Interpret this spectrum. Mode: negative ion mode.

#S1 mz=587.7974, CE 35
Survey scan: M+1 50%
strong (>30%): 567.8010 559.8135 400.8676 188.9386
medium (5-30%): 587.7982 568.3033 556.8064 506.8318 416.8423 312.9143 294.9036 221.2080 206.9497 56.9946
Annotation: Likely inorganic or metal-containing ion. Elutes at 1493 s.

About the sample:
Acquired on: Q Exactive
Preparation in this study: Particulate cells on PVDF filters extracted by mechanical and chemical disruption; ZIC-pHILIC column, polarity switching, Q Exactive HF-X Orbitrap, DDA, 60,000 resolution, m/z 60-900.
This injection: run type: pooled QC; method: HILIC negative mode DDA; chromatography: HILIC; SeQuant ZIC- pHILIC (150 x 2.1mm,5um); material: Marine particulate matter
Data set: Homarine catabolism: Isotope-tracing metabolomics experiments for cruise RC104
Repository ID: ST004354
